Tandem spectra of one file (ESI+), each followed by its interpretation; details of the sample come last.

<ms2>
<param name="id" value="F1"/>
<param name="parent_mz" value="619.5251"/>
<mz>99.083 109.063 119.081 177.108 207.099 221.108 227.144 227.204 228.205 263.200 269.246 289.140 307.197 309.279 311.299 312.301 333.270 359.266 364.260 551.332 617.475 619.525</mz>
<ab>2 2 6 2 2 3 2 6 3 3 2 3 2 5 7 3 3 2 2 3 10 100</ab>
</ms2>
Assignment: Ion formula probably C39H71O5+. This scan alone may not settle the call. Retention 11.8 min.

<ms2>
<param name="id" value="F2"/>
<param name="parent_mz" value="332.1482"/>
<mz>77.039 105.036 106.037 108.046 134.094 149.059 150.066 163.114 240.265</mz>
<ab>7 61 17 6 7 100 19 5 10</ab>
<label>"C6H5+ phenyl" "" "" "" "" "C9H9O2+ (piece *CCOC(=O)c1ccccc1)" "C9H10O2+•" "" ""</label>
</ms2>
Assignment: [M+NH4]+ of C18H18O5, probably Diethylene glycol dibenzoate, O=C(OCCOCCOC(=O)c1ccccc1)c1ccccc1. This scan alone may not settle the call. Retention 11.8 min.
Structure candidates for C18H18O5 [M+NH4]+, most likely first: Diethylene glycol dibenzoate, O=C(OCCOCCOC(=O)c1ccccc1)c1ccccc1: 78% | other: 22%

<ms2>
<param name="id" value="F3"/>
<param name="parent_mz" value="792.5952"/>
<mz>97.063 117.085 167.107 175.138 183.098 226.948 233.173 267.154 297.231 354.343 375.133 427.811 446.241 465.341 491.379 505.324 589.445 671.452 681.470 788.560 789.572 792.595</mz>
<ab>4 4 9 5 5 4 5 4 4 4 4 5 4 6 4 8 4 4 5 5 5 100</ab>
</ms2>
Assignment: The ion is C44H83NNaO9+. This ion alone may not settle the call. Retention 11.9 min.

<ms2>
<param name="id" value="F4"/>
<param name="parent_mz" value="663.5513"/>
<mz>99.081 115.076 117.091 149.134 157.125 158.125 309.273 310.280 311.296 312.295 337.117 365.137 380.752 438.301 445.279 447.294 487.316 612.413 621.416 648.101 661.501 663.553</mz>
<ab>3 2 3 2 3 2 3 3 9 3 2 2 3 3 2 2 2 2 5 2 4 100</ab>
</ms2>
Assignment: Ion formula probably C41H75O6+. This scan alone may not settle the call. Retention 12.0 min.

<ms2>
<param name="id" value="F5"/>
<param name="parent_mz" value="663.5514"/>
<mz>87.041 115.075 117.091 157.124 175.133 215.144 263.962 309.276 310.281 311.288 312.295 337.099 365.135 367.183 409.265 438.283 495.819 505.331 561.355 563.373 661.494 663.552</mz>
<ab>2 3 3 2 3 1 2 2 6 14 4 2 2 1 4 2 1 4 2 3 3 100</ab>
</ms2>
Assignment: Ion formula probably C41H75O6+. This scan alone may not settle the call. Retention 12.0 min.

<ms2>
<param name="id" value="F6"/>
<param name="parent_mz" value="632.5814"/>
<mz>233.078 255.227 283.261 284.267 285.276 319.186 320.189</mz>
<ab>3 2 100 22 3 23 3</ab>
<label>"" "" "C18H35O2+" "" "" "" ""</label>
</ms2>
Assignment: [M+NH4]+ of C37H74O6; a weak lead is CCCCCCCCCCCCCCCC(=O)OCCOCCOCCOCCOCCCCCCCCCCCCC or something close to it. Likely class: Fatty Acyls. Retention 12.0 min.
Structure candidates for C37H74O6 [M+NH4]+, most likely first: CCCCCCCCCCCCCCCC(=O)OCCOCCOCCOCCOCCCCCCCCCCCCC: 39% | other: 61%

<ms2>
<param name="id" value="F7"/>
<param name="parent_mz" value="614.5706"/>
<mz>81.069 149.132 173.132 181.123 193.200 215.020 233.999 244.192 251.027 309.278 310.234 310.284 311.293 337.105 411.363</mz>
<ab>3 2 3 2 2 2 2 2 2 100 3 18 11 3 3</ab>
<label>"" "" "" "" "" "" "" "" "" "C20H37O2+" "" "" "C20H39O2+" "" ""</label>
</ms2>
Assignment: Likely formula C37H72O5 ([M+NH4]+, ion C37H76NO5+). Retention 12.2 min.

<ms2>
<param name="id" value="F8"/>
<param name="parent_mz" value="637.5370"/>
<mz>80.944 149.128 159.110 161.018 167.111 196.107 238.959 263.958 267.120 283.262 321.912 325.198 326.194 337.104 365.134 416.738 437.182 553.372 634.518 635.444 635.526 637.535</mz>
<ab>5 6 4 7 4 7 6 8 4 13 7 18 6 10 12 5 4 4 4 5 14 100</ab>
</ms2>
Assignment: Ion formula probably C39H73O6+. Retention 12.3 min.

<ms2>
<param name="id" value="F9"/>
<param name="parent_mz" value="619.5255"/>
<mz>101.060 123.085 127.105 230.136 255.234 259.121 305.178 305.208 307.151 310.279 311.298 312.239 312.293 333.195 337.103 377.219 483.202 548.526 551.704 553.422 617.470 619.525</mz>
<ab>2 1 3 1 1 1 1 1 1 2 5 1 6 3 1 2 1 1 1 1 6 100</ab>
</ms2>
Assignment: Ion formula probably C39H71O5+. This scan alone may not settle the call. Retention 12.4 min.

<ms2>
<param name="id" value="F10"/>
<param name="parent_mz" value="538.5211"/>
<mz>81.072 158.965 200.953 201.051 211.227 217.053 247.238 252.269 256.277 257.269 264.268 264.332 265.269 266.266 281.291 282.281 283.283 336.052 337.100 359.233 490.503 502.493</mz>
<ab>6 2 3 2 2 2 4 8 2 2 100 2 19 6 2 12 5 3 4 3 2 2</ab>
<label>"" "" "" "" "" "" "" "" "" "" "C18H34N+" "" "" "" "" "" "" "" "" "" "" ""</label>
</ms2>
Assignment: Likely formula C34H67NO3 ([M+H]+, ion C34H68NO3+). Likely class: Sphingolipids. This scan alone may not settle the call. Retention 12.5 min.

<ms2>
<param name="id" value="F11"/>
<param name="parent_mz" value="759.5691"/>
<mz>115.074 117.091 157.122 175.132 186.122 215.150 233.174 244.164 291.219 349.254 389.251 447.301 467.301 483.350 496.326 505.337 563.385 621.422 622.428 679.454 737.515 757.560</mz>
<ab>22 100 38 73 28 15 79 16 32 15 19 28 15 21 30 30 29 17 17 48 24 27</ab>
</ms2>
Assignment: Ion formula probably C42H81NO8P+. What was isolated is the M+1 isotope of that ion. Retention 12.5 min.

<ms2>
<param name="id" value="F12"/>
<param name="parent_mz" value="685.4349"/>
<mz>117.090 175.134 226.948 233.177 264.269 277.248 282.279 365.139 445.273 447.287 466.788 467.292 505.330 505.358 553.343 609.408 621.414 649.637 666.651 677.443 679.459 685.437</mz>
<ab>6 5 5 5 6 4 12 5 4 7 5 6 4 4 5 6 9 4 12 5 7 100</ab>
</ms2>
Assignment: The ion is C42H63NaO4P+. This ion alone may not settle the call. Retention 12.5 min.

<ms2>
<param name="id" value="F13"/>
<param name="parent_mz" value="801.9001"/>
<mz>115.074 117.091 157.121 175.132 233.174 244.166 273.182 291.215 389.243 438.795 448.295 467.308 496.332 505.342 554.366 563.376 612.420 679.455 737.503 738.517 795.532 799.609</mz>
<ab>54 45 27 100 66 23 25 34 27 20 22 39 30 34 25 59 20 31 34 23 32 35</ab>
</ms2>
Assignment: Low-mass fragments fit 117.091 C6H13O2+. Retention 12.6 min.

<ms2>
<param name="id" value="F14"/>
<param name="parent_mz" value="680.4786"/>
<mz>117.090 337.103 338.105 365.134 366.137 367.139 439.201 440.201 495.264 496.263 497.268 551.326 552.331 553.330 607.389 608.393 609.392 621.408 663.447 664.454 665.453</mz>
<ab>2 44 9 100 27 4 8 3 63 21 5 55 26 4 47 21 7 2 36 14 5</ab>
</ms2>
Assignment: Ion formula probably C42H67NO4P+. This scan alone may not settle the call. Retention 12.6 min.

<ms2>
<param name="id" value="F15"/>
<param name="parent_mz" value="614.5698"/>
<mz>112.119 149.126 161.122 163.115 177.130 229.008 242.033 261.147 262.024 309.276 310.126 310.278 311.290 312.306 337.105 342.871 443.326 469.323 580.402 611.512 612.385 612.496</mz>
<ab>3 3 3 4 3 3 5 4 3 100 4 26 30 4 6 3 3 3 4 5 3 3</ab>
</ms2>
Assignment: Ion formula probably C37H76NO5+. This scan alone may not settle the call. Retention 12.7 min.

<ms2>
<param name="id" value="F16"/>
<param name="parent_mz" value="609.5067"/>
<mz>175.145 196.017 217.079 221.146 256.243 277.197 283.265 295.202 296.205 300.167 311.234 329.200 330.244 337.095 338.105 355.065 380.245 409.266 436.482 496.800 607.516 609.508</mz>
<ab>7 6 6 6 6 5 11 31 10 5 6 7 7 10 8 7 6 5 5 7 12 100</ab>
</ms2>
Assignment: Ion formula probably C37H69O6+. This scan alone may not settle the call. Retention 12.8 min.

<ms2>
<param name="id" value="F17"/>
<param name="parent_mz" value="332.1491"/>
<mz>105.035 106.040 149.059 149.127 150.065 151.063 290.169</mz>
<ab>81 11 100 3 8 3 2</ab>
<label>"" "" "C9H9O2+ (piece *CCOC(=O)c1ccccc1)" "" "" "" ""</label>
</ms2>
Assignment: [M+NH4]+ of C18H18O5, probably Diethylene glycol dibenzoate, O=C(OCCOCCOC(=O)c1ccccc1)c1ccccc1. Likely class: Benzene and substituted derivatives. This scan alone may not settle the call. Retention 13.0 min.
Structure candidates for C18H18O5 [M+NH4]+, most likely first: Diethylene glycol dibenzoate, O=C(OCCOCCOC(=O)c1ccccc1)c1ccccc1: 90% | other: 10%

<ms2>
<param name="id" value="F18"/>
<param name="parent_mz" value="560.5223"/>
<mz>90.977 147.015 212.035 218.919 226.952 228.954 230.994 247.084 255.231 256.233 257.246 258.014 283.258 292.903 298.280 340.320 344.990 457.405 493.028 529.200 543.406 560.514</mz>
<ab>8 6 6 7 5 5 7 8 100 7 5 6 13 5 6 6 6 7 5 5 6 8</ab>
<label>"" "" "" "" "" "" "" "" "C16H31O2+" "" "C16H33O2+" "" "" "" "" "" "" "" "" "" "" ""</label>
</ms2>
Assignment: Likely formula C33H66O5 ([M+NH4]+, ion C33H70NO5+). This scan alone may not settle the call. Retention 13.1 min.

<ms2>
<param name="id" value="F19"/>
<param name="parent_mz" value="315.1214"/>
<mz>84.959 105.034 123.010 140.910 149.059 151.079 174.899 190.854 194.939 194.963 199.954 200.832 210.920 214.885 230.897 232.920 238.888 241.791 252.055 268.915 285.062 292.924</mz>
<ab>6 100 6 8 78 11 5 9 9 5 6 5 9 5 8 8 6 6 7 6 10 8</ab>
<label>"" "C7H5O+" "" "" "C9H9O2+ (C9H10O3 lost)" "" "" "" "" "" "" "" "" "" "" "" "" "" "" "" "" ""</label>
</ms2>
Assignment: Likely Diethylene glycol dibenzoate, O=C(OCCOCCOC(=O)c1ccccc1)c1ccccc1 or a close isomer (C18H18O5, [M+H]+). Likely class: Benzene and substituted derivatives. Retention 13.5 min.
Structure candidates for C18H18O5 [M+H]+, most likely first: Diethylene glycol dibenzoate, O=C(OCCOCCOC(=O)c1ccccc1)c1ccccc1: 43% | 2-[2-(2-benzoyloxyethoxy)ethyl]benzoic acid, O=C(OCCOCCc1ccccc1C(=O)O)c1ccccc1: 4% | other: 53%

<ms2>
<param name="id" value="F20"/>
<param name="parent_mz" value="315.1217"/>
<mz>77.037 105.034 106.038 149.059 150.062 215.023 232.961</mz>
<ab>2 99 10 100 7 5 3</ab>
<label>"" "C7H5O+" "" "C9H9O2+ (C9H10O3 lost)" "" "" ""</label>
</ms2>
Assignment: [M+H]+ of C18H18O5; a weak lead is Diethylene glycol dibenzoate, O=C(OCCOCCOC(=O)c1ccccc1)c1ccccc1 or something close to it. This scan alone may not settle the call. Retention 13.9 min.
Structure candidates for C18H18O5 [M+H]+, most likely first: Diethylene glycol dibenzoate, O=C(OCCOCCOC(=O)c1ccccc1)c1ccccc1: 27% | other: 73%

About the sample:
Organism or sample type: Homo sapiens
Instrument: maXis
Study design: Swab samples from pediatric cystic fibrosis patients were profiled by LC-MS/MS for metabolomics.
Method: maXis LC-MS/MS
Clinical group: pediatric cystic fibrosis
Study: Pediatric CF samples
